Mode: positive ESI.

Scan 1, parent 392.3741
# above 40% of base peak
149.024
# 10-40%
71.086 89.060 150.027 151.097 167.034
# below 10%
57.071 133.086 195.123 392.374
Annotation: Ion formula C22H50NO4+; adduct and structure open. It comes off at 2.5 min.

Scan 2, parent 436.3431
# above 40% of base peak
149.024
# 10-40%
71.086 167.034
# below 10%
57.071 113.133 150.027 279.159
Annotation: C26H46NO4+; most likely C26H42O4 as [M+NH4]+. No structure assigned. Likely class: Benzene and substituted derivatives. It comes off at 2.9 min.
Possible structures for C26H42O4 [M+NH4]+ (probability): Dinonyl phthalate, CCCCCCCCCOC(=O)c1ccccc1C(=O)OCCCCCCCCC (0.11); Octyl decyl phthalate, CCCCCCCCCCOC(=O)c1ccccc1C(=O)OCCCCCCCC (0.05); 1-O-heptyl 2-O-undecyl benzene-1,2-dicarboxylate, CCCCCCCCCCCOC(=O)c1ccccc1C(=O)OCCCCCCC (0.04); bis(2-ethylheptyl) benzene-1,2-dicarboxylate, CCCCCC(CC)COC(=O)c1ccccc1C(=O)OCC(CC)CCCCC (0.03); something else (0.77)
Peak assignments: m/z 57.071 C4H9+; m/z 71.086 C5H11+; m/z 149.024 C8H5O3+; m/z 167.034 C8H7O4+

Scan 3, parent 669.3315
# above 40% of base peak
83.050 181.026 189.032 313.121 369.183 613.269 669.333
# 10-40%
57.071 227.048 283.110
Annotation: C34H55O9P2+; most likely C34H54O9P2 as [M+H]+. No structure assigned. It comes off at 2.4 min.
Possible structures for C34H54O9P2 [M+H]+ (probability): COP(=O)(OCC1(CO)COP(=O)(Oc2ccc(C(C)(C)C)cc2C(C)(C)C)OC1)Oc1ccc(C(C)(C)C)cc1C(C)(C)C (in silico) (0.19); something else (0.81)
Peak assignments: m/z 57.071 C4H9+; m/z 83.050 C5H7O+; m/z 181.026 C5H10O5P+; m/z 189.032 C7H10O4P+; m/z 227.048 C10H12O4P+; m/z 313.121 C15H22O5P+; m/z 669.333 C34H55O9P2+ precursor

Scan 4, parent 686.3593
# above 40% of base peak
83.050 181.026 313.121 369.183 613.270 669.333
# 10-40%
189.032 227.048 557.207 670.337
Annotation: C34H58NO9P2+; most likely C34H54O9P2 as [M+NH4]+. No structure assigned. It comes off at 2.4 min.
Peak assignments: m/z 83.050 C5H7O+; m/z 181.026 C5H10O5P+; m/z 189.032 C7H10O4P+; m/z 227.048 C10H12O4P+; m/z 313.121 C15H22O5P+; m/z 369.183 C19H30O5P+; m/z 557.207 C26H39O9P2+; m/z 669.333 C34H55O9P2+

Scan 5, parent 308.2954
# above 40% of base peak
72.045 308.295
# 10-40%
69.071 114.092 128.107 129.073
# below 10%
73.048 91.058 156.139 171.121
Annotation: A weak lead: FA 18:2 amide of dimethylamine, C20H37NO, [M+H]+. It comes off at 2.7 min.
Peak assignments: m/z 69.071 C5H9+; m/z 72.045 C3H6NO+; m/z 114.092 C6H12NO+; m/z 128.107 C7H14NO+; m/z 156.139 C9H18NO+; m/z 308.295 C20H38NO+ precursor

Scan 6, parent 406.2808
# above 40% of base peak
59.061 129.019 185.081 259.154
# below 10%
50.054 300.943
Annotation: Ion formula probably C20H40NO7+. It comes off at 2.7 min.
Possible structures for C20H36O7 [M+NH4]+ (probability): tributyl 2-ethoxypropane-1,2,3-tricarboxylate, CCCCOC(=O)CC(CC(=O)OCCCC)(OCC)C(=O)OCCCC (0.08); CCCCCCOC(=O)CC(O)(CC(=O)OCCCC)C(=O)OCCCC (in silico) (0.06); something else (0.86)
Peak assignments: m/z 129.019 C5H5O4+; m/z 185.081 C9H13O4+; m/z 259.154 C13H23O5+

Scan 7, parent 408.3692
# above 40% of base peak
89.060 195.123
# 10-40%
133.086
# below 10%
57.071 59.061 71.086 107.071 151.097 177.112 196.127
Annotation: [M+NH4]+ of C22H46O5; a weak lead is 2-[2-[2-(2-tetradecoxyethoxy)ethoxy]ethoxy]ethanol, CCCCCCCCCCCCCCOCCOCCOCCOCCO or something close to it. Likely class: Organooxygen compounds. It comes off at 2.5 min.
Possible structures for C22H46O5 [M+NH4]+ (probability): 2-[2-[2-(2-tetradecoxyethoxy)ethoxy]ethoxy]ethanol, CCCCCCCCCCCCCCOCCOCCOCCOCCO (0.64); something else (0.36)
Peak assignments: m/z 107.071 C4H11O3+; m/z 151.097 C6H15O4+; m/z 195.123 C8H19O5+

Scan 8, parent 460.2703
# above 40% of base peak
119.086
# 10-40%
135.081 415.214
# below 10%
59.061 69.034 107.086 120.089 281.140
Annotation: Losses from the precursor: C2H7N to 415.214. Ranked ion formulas (unconfirmed): C26H38NO6+ (score 0.85, explains 82%). If C26H38NO6+: peaks explained: 415.214 C24H31O6+, 135.081 C9H11O+, 119.086 C9H11+, 107.086 C8H11+. It comes off at 2.5 min.

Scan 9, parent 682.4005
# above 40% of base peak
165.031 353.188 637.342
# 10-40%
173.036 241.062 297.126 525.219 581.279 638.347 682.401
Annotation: Unknown. It comes off at 2.6 min.

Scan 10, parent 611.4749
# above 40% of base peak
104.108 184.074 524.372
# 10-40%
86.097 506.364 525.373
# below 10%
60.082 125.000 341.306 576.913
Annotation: Low-mass fragments fit 104.108 C5H14NO+, 86.097 C5H12N+, 60.082 C3H10N+. It comes off at 2.4 min.

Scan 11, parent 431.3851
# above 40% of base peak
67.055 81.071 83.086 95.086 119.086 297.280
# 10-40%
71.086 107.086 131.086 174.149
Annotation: Ranked ion formulas (unconfirmed): C24H51N2O4+ (score 0.64, explains 82%). If C24H51N2O4+: main product ions: 297.280 C19H37O2+, 174.149 C9H20NO2+, 131.086 C10H11+, 119.086 C9H11+, 107.086 C8H11+, 95.086 C7H11+, 83.086 C6H11+, 81.071 C6H9+, 71.086 C5H11+, 67.055 C5H7+. It comes off at 2.7 min.

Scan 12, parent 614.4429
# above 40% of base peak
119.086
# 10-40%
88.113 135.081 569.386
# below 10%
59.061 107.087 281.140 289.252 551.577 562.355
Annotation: Losses from the precursor: C2H7N to 569.386. Ranked ion formulas (unconfirmed): C37H60NO6+ (score 0.84, explains 75%). If C37H60NO6+: fragments: 569.386 C35H53O6+, 135.081 C9H11O+, 119.086 C9H11+. It comes off at 2.9 min.

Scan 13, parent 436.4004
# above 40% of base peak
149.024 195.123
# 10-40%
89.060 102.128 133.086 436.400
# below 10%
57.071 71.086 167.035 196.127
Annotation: Ion formula probably C24H54NO5+. It comes off at 2.4 min.
Peak assignments: m/z 57.071 C4H9+; m/z 71.086 C5H11+; m/z 195.123 C8H19O5+; m/z 436.400 C24H54NO5+ precursor

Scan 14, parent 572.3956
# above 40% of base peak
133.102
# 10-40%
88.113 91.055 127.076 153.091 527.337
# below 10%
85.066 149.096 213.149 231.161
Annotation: C34H54NO6+; most likely C34H50O6 as [M+NH4]+. No structure assigned. It comes off at 2.6 min.
Peak assignments: m/z 85.066 C5H9O+; m/z 91.055 C7H7+; m/z 127.076 C7H11O2+; m/z 133.102 C10H13+; m/z 149.096 C10H13O+; m/z 153.091 C9H13O2+; m/z 213.149 C12H21O3+; m/z 231.161 C12H23O4+

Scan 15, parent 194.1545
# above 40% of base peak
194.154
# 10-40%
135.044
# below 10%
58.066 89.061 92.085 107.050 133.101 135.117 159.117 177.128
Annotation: C12H20NO+; most likely C12H19NO as [M+H]+. No structure assigned. It comes off at 2.8 min.

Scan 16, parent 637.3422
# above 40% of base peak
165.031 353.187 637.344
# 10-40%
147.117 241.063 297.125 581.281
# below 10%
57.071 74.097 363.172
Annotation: Losses from the precursor: C4H8 to 581.281. Low-mass fragments fit 74.097 C4H12N+. It comes off at 2.6 min.

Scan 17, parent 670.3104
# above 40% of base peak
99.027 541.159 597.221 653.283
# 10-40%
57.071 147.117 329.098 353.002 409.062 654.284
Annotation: Low-mass fragments fit 147.117 C11H15+. Ranked ion formulas (unconfirmed): C27H53NNaO14S+ (score 0.42, explains 80%). It comes off at 2.7 min.

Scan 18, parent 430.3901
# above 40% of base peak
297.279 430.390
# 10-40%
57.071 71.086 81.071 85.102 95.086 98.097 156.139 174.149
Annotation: C25H52NO4+; most likely C25H51NO4 as [M+H]+. No structure assigned. Likely class: Fatty Acyls. It comes off at 2.8 min.
Possible structures for C25H51NO4 [M+H]+ (probability): CCCCCCCCCCCCCCCC(=O)OC(C)CN(CC(C)O)CC(C)O (in silico) (0.19); something else (0.81)
Peak assignments: m/z 57.071 C4H9+; m/z 71.086 C5H11+; m/z 81.071 C6H9+; m/z 85.102 C6H13+; m/z 95.086 C7H11+; m/z 98.097 C6H12N+; m/z 156.139 C9H18NO+; m/z 174.149 C9H20NO2+; m/z 430.390 C25H52NO4+ precursor

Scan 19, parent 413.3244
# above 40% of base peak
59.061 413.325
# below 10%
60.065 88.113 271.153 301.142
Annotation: Ion formula probably C22H46NaO5+. Another ion of the same compound would help confirm this. It comes off at 2.4 min.

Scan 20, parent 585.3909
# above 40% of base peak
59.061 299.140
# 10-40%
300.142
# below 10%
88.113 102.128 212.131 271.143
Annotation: Ion formula probably C34H53N2O6+. Another ion of the same compound would help confirm this. It comes off at 2.5 min.
Peak assignments: m/z 59.061 C2H7N2+; m/z 88.113 C5H14N+; m/z 299.140 C17H19N2O3+

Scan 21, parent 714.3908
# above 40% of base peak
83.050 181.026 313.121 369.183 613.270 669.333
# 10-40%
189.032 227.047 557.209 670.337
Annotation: Low-mass fragments fit 83.050 C5H7O+. It comes off at 2.4 min.

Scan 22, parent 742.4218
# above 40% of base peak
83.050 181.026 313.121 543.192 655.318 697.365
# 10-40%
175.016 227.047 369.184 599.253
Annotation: Losses from the precursor: C2H7N to 697.365. Low-mass fragments fit 83.050 C5H7O+. It comes off at 2.5 min.

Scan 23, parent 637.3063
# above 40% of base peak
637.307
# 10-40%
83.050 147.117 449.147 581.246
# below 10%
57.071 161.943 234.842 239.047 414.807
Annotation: C33H51O8P2+; most likely C33H50O8P2 as [M+H]+. No structure assigned. This scan alone may not settle the call. It comes off at 2.8 min.
Possible structures for C33H50O8P2 [M+H]+ (probability): CC(C)(C)c1ccc(OP2(=O)OCC3(CO2)COP(=O)(Oc2ccc(C(C)(C)C)cc2C(C)(C)C)OC3)c(C(C)(C)C)c1 (0.27); something else (0.73)
Peak assignments: m/z 57.071 C4H9+; m/z 83.050 C5H7O+; m/z 147.117 C11H15+; m/z 239.047 C11H12O4P+; m/z 581.246 C29H43O8P2+; m/z 637.307 C33H51O8P2+ precursor

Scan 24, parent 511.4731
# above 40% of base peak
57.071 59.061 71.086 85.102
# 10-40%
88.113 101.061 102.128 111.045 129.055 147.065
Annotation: Ion formula C32H63O4+; adduct and structure open. Likely class: Fatty Acyls. It comes off at 2.5 min.
Peak assignments: m/z 57.071 C4H9+; m/z 71.086 C5H11+; m/z 85.102 C6H13+; m/z 101.061 C5H9O2+; m/z 111.045 C6H7O2+; m/z 129.055 C6H9O3+; m/z 147.065 C6H11O4+

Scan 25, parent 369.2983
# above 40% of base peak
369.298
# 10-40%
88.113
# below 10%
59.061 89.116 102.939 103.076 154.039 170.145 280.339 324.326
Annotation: Ion formula C20H42NaO4+; adduct and structure open. Another ion of the same compound would help confirm this. It comes off at 2.5 min.

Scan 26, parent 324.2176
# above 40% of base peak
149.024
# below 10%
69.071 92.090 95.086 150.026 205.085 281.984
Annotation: [M+NH4]+ of C18H26O4; a weak lead is 2-O-(3-methylbutyl) 1-O-pentyl benzene-1,2-dicarboxylate, CCCCCOC(=O)c1ccccc1C(=O)OCCC(C)C or something close to it. Likely class: Benzene and substituted derivatives. It comes off at 2.7 min.
Peak assignments: m/z 149.024 C8H5O3+

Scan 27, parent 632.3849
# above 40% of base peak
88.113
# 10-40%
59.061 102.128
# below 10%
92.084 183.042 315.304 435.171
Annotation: Low-mass fragments fit 102.128 C6H16N+, 88.113 C5H14N+, 59.061 C2H7N2+. It comes off at 2.5 min.

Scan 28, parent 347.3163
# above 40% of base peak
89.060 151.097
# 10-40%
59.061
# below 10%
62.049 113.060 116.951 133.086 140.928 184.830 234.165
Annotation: Likely 2-[2-(2-tetradecoxyethoxy)ethoxy]ethanol, CCCCCCCCCCCCCCOCCOCCOCCO or a close isomer (C20H42O4, [M+H]+). Likely class: Organooxygen compounds. It comes off at 2.5 min.
Possible structures for C20H42O4 [M+H]+ (probability): 2-[2-(2-tetradecoxyethoxy)ethoxy]ethanol, CCCCCCCCCCCCCCOCCOCCOCCO (0.72); something else (0.28)
Peak assignments: m/z 113.060 C6H9O2+; m/z 151.097 C6H15O4+

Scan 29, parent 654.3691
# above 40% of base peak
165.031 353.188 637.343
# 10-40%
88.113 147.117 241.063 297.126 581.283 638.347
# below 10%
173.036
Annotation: Low-mass fragments fit 88.113 C5H14N+. It comes off at 2.6 min.

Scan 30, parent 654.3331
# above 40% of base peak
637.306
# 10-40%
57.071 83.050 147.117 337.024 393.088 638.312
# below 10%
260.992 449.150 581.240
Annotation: Ion formula probably C33H54NO8P2+. It comes off at 2.8 min.

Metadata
Sample origin: Homo sapiens
Preparation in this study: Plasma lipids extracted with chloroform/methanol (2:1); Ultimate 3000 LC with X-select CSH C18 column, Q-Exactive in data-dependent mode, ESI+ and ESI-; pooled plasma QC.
Material: plasma
Extract: chloroform/methanol (2:1)
Method: positive mode (ESI+)
Title: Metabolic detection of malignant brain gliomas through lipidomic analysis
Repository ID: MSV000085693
